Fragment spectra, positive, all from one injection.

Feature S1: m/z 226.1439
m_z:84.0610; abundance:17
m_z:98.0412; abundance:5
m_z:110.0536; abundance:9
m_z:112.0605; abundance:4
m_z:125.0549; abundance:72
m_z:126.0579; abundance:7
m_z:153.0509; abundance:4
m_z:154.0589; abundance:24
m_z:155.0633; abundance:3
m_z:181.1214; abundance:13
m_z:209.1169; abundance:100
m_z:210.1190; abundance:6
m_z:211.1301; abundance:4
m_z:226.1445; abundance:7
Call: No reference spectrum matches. Formula: undetermined. Losses from the precursor: NH3 to 209.1169, CH3NO to 181.1214. It comes off at 0.9 min.

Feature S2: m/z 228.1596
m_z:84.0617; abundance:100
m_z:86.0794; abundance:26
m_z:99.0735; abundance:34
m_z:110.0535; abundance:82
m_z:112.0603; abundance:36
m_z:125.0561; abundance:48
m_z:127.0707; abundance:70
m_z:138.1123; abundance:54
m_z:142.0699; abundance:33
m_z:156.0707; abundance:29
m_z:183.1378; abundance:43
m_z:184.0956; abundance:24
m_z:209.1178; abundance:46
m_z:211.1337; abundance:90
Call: Best ion formula, uncertain: C12H22NO3+. Some main peaks are unassigned, so the spectrum may be mixed. It comes off at 1.0 min.

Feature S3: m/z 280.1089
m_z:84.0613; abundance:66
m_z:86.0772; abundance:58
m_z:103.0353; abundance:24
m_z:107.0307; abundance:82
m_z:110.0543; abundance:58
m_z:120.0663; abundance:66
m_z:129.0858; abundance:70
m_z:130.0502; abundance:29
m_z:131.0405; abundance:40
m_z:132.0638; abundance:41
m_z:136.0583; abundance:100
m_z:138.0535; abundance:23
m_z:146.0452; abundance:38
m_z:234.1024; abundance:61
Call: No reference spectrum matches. Formula: undetermined. Losses from the precursor: CH2O2 to 234.1024. It comes off at 1.3 min.

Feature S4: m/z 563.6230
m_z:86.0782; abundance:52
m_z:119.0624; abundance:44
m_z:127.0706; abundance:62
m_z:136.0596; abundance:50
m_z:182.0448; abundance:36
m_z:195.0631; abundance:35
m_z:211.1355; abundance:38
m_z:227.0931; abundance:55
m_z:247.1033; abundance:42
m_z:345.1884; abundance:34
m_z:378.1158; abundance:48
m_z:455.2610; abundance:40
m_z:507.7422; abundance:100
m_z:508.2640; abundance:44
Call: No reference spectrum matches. Formula: undetermined. It comes off at 3.3 min.

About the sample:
Mass spectrometer: maXis
Extract: methanol
Run type: medium control
Time: 72 h anaerobic incubation
Method: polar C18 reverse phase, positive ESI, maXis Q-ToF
Strain: Gardnerella vaginalis JCP8108
Medium: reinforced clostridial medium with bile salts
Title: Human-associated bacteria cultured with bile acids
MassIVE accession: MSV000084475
